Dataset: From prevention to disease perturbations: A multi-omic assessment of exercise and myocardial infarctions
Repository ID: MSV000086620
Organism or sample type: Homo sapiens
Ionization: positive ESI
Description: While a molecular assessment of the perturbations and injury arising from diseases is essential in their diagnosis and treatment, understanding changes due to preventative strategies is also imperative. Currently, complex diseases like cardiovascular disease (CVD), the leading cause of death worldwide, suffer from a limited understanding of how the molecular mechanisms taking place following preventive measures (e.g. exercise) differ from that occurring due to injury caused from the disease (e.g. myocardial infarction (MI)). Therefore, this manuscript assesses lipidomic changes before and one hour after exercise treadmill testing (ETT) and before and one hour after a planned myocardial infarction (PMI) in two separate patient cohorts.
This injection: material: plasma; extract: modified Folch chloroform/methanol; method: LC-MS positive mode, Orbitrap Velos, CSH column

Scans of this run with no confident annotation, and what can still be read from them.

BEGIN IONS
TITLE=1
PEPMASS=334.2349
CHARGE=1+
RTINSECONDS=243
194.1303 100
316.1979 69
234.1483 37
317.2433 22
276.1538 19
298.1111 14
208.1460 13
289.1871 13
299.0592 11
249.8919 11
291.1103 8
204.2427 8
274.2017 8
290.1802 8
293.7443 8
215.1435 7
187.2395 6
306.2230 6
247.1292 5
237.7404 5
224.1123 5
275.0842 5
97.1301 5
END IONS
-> Ion formula C18H33NNaO3+; adduct and structure open. This ion alone may not settle the call.

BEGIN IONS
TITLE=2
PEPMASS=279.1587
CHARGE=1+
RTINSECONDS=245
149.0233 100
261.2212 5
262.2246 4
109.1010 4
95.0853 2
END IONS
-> Ion C16H23O4+, likely [M+H]+ of C16H22O4; structure open.
Possible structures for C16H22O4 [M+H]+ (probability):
Dibutyl phthalate, CCCCOC(=O)c1ccccc1C(=O)OCCCC: 0.30
Diisobutyl phthalate, CC(C)COC(=O)c1ccccc1C(=O)OCC(C)C: 0.07
MEHP, CCCCC(CC)COC(=O)c1ccccc1C(=O)O: 0.05
not listed: 0.58

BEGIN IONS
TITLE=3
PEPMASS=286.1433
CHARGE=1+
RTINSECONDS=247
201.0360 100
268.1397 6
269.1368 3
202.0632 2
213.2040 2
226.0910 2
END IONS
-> Best ion formula, uncertain: C17H20NO3+. This scan alone may not settle the call. Some main peaks are unassigned, so the spectrum may be mixed.

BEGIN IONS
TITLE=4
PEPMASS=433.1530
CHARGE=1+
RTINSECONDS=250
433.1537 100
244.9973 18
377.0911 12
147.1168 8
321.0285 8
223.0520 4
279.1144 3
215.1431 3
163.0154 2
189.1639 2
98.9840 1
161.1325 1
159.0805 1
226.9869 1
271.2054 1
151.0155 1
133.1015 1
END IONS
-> Precursor loses C4H8 to 377.0911. Low-mass fragments fit 161.1325 C12H17+, 147.1168 C11H15+. Formula candidates: C19H31O7P2+ 0.44; C24H27NaO4P+ 0.13.

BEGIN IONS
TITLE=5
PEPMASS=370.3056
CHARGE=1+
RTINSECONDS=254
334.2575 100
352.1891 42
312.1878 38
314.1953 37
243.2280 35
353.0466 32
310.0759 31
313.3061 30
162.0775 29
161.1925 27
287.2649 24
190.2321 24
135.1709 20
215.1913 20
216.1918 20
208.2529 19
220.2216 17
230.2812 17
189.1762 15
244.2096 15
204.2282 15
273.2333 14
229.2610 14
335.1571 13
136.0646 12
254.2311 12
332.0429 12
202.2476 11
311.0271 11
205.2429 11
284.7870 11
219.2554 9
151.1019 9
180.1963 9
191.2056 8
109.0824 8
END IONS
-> Precursor loses C6H10O5 to 208.2529. Low-mass fragments fit 162.0775 C7H8N5+.

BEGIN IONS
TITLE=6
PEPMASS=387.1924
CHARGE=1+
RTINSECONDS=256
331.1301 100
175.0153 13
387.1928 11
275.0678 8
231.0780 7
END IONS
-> Precursor loses C4H8 to 331.1301. Formula candidates: C19H32O6P+ 0.56; C24H28NaO3+ 0.08. If C19H32O6P+: fragments: 331.1301 C15H24O6P+, 275.0678 C11H16O6P+, 231.0780 C10H16O4P+, 175.0153 C6H8O4P+.

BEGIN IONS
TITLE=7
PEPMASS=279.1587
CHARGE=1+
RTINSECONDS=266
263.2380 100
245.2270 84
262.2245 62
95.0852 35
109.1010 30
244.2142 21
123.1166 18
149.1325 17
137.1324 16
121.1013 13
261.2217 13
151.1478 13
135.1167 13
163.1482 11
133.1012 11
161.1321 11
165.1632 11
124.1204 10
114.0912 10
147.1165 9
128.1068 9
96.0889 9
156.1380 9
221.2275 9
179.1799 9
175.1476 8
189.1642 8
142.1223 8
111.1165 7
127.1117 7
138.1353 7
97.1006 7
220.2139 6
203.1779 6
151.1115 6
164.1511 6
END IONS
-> Precursor loses C6H10O4 to 133.1012. Fragments: 149.1325 C11H17+, 137.1324 C10H17+, 123.1166 C9H15+, 121.1013 C9H13+, 109.1010 C8H13+, 95.0852 C7H11+. Ion C16H23O4+, likely [M+H]+ of C16H22O4; structure open.

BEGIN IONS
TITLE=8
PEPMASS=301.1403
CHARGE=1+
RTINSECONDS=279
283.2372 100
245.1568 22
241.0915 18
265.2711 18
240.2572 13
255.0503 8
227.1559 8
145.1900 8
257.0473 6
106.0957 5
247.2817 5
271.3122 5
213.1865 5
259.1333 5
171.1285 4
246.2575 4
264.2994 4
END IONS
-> Ion formula C16H22NaO4+; adduct and structure open. This ion alone may not settle the call.
